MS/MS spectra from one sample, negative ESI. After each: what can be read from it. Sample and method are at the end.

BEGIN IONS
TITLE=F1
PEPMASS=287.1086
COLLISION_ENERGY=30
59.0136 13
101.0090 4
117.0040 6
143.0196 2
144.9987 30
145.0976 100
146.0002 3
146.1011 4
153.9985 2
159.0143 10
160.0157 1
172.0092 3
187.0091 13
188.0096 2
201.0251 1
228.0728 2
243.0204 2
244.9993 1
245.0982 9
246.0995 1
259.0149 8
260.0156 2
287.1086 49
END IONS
Fragments with one fitting formula: 59.0136 C2H3O2-. No confident formula. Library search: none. Eluted at 20 s.

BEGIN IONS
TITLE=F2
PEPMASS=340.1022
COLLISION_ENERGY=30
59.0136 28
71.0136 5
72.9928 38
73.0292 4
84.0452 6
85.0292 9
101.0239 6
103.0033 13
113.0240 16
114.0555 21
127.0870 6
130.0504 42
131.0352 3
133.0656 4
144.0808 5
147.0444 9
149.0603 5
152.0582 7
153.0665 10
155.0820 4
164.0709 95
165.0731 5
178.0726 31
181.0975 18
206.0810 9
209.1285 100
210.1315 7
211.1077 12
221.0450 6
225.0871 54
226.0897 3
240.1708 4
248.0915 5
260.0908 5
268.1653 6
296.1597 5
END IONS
C15H18NO8-; most likely C15H19NO8 as [M-H]-. No structure assigned. Confidence 0.96. The spectrum may be mixed. Eluted at 38 s.
Fragment ions: 59.0136: C2H3O2- | 71.0136: C3H3O2- | 72.9928: C2HO3- | 84.0452: C4H6NO- | 85.0292: C4H5O2- | 101.0239: C4H5O3- | 103.0033: C3H3O4- | 113.0240: C5H5O3- | 114.0555: C5H8NO2- | 130.0504: C5H8NO3- | 144.0808: C10H10N- (C5H8O8 lost) | 147.0444: C9H7O2- (C6H11NO6 lost) | 149.0603: C9H9O2- (C6H9NO6 lost) | 164.0709: C9H10NO2- (C6H8O6 lost) | 206.0810: C11H12NO3- (C4H6O5 lost) | 221.0450: C11H9O5- (C4H9NO3 lost) | 248.0915: C13H14NO4- (C2H4O4 lost) | 260.0908: C14H14NO4- (CH4O4 lost)
Ranked candidates for C15H19NO8 [M-H]-: O=C(O)C(Cc1ccccc1)NCC(=O)C(O)C(O)C(O)C(=O)O (10%) | none of these (90%)

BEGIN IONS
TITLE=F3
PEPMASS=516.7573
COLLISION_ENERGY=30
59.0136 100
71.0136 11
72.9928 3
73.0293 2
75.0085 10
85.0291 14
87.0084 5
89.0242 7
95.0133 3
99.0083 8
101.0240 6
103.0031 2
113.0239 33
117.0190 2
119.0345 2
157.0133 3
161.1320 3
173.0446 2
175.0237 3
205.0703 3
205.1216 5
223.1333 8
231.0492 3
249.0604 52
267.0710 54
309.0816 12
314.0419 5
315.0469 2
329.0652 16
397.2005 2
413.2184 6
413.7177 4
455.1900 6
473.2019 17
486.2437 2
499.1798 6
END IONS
Fragments with one fitting formula: 113.0239 C5H5O3-, 101.0240 C4H5O3-, 99.0083 C4H3O3-, 89.0242 C3H5O3-, 85.0291 C4H5O2-, 75.0085 C2H3O3-, 71.0136 C3H3O2-, 59.0136 C2H3O2-. Often a marker: 113.0239 (hexuronic acid or hexose fragment); isomers are possible. No confident formula. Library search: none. The spectrum may be mixed. Eluted at 205 s.

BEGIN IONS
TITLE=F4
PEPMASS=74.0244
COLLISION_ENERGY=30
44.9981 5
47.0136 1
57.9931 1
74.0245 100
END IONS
Tentatively Acetohydroxamic acid, CC(=O)NO or a related isomer (C2H5NO2, [M-H]-). Class: Carboxylic acids and derivatives. Confidence 0.50. Eluted at 89 s.
Fragment ions: 44.9981: CHO2- (CH3N lost) | 47.0136: CH3O2- (HCN lost) | 57.9931: CNO2- (CH4 lost) | 74.0245: precursor
Ranked candidates for C2H5NO2 [M-H]-: Acetohydroxamic acid, CC(=O)NO (27%) | Glycine, NCC(=O)O (10%) | 1-(hydroxyamino)ethenol, C=C(O)NO (8%) | none of these (55%)

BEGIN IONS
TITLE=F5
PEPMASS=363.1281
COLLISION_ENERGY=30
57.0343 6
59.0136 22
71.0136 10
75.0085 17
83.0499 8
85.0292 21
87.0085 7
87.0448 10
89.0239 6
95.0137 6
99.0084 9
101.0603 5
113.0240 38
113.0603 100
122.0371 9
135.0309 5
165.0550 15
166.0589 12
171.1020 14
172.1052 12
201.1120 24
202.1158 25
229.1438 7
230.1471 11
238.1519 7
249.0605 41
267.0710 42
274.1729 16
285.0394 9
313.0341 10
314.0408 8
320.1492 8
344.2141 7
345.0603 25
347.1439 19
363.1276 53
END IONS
Best ion formula, uncertain: C15H23O10-. Confidence 0.83. Eluted at 187 s.
Fragment ions: 57.0343: C3H5O- | 59.0136: C2H3O2- | 71.0136: C3H3O2- | 75.0085: C2H3O3- | 83.0499: C5H7O- | 85.0292: C4H5O2- | 87.0085: C3H3O3- | 87.0448: C4H7O2- | 89.0239: C3H5O3- | 95.0137: C5H3O2- | 99.0084: C4H3O3- | 101.0603: C5H9O2- | 113.0240: C5H5O3- | 113.0603: C6H9O2- | 165.0550: C9H9O3- (C6H14O7 lost) | 171.1020: C9H15O3- (C6H8O7 lost) | 201.1120: C10H17O4- (C5H6O6 lost) | 229.1438: C12H21O4- (C3H2O6 lost) | 249.0605: C9H13O8- (C6H10O2 lost) | 267.0710: C9H15O9- (C6H8O lost) | 363.1276: precursor

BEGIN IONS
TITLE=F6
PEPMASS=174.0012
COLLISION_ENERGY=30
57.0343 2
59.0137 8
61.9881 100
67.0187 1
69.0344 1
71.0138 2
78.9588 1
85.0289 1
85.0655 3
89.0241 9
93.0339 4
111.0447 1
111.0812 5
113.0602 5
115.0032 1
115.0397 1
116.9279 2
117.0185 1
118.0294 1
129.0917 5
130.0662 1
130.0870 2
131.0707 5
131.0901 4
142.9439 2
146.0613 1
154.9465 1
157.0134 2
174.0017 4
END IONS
No confident formula. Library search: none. Eluted at 136 s.

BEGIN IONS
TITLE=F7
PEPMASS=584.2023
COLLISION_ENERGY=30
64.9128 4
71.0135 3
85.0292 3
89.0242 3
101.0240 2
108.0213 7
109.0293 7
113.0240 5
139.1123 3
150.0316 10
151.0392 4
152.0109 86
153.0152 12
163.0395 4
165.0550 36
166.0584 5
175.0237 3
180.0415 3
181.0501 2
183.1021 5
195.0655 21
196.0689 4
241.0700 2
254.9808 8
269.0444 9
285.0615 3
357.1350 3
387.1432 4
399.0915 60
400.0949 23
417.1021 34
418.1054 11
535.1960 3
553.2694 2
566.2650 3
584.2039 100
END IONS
Fragments with one fitting formula: 113.0240 C5H5O3-, 109.0293 C6H5O2-. No confident formula. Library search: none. Eluted at 200 s.

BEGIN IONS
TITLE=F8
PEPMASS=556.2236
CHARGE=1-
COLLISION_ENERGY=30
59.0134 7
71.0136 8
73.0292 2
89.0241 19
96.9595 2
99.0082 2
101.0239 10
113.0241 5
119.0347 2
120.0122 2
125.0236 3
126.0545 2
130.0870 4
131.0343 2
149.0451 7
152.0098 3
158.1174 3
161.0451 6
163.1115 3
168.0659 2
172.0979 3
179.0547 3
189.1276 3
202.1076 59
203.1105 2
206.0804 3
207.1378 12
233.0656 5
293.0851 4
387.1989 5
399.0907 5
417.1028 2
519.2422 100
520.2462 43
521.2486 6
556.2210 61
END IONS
Fragments with one fitting formula: 161.0451 C6H9O5-, 149.0451 C5H9O5-, 113.0241 C5H5O3-, 101.0239 C4H5O3-, 89.0241 C3H5O3-, 71.0136 C3H3O2-, 59.0134 C2H3O2-. Often a marker: 89.0241 (lactate); isomers are possible. No confident formula. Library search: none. Eluted at 161 s.

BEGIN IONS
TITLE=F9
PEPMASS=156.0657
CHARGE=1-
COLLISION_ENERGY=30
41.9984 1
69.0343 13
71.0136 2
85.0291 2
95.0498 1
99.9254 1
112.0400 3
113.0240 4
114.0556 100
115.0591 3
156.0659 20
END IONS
[M-H]- of C7H11NO3, probably N-acetylproline, CC(=O)N1CCCC1C(=O)O. Class: Carboxylic acids and derivatives. Confidence 0.87. Eluted at 28 s.
Fragment ions: 69.0343: C4H5O- (C3H5NO2 lost) | 114.0556: C5H8NO2- (C2H2O lost) | 156.0659: precursor
Ranked candidates for C7H11NO3 [M-H]-: N-acetylproline, CC(=O)N1CCCC1C(=O)O (87%) | none of these (13%)

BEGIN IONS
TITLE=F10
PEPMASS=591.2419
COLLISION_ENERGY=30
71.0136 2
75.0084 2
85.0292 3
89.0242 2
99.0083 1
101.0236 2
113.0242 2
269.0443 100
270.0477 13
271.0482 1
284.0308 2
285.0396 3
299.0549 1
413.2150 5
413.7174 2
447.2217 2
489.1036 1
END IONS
Likely multiply charged ion. Another ion of the same compound would help confirm this. Confidence 0.90. The spectrum may be mixed. Eluted at 218 s.

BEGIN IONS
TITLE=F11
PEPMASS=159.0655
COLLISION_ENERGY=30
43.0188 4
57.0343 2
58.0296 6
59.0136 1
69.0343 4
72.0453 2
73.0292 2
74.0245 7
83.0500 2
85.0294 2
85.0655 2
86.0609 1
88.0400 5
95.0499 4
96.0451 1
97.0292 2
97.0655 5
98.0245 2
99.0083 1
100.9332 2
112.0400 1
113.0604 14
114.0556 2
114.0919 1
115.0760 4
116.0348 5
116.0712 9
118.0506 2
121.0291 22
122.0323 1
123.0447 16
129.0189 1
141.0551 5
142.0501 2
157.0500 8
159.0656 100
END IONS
Composition C7H11O4-; not identified further. Eluted at 32 s.

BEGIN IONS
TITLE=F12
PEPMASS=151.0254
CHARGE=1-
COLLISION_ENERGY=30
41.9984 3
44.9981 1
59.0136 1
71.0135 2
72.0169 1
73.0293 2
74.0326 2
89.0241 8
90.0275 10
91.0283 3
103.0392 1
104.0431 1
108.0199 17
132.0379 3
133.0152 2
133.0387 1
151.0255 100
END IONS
C5H3N4O2-; most likely C5H4N4O2 as [M-H]-. No structure assigned. Eluted at 27 s.

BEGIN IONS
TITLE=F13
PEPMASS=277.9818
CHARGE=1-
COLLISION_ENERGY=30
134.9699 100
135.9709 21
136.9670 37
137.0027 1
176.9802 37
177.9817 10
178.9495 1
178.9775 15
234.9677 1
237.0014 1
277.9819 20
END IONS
Likely inorganic or metal-containing ion. Confidence 0.65. Eluted at 20 s.

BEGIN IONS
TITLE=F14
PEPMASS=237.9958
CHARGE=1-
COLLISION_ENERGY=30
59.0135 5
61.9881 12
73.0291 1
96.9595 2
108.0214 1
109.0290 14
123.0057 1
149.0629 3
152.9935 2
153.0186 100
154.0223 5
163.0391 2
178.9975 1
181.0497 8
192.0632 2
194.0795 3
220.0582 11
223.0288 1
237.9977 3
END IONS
Fragments with one fitting formula: 59.0135 C2H3O2-. No confident formula. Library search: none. Eluted at 71 s.

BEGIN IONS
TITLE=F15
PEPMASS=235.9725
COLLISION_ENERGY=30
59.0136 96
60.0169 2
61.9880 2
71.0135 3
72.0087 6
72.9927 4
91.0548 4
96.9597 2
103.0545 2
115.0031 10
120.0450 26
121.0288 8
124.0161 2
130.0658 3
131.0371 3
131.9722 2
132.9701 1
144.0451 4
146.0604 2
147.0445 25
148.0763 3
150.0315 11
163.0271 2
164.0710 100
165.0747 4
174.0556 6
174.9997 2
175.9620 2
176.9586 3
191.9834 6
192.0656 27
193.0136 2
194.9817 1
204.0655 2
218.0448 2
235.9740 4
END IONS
Probably not a sample metabolite as such: salt cluster ion, C4H8NO6PK-. Confidence 0.97. The spectrum may be mixed. Eluted at 135 s.

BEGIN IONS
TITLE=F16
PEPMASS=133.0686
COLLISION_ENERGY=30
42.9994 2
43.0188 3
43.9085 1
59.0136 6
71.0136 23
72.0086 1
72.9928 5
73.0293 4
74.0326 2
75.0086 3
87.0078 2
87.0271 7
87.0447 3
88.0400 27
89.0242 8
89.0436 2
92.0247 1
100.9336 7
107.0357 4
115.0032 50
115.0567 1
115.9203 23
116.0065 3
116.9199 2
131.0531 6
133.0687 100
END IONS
Fragments with one fitting formula: 43.0188 C2H3O-. No confident formula. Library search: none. The spectrum may be mixed. Eluted at 137 s.

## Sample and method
Source: Medicago sativa (alfalfa silage)
Acquired on: Thermo Orbitrap Exploris 120
Preparation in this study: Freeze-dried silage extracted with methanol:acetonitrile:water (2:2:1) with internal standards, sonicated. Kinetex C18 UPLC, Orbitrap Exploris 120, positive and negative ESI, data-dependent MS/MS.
Run details: treatment: Lactiplantibacillus plantarum BX62 inoculation; material: alfalfa silage; method: negative mode; factor: BX62 inoculation; chromatography: Reversed phase; Phenomenex Kinetex HILIC (50 x 2.1 mm, 2.6 μm)
Data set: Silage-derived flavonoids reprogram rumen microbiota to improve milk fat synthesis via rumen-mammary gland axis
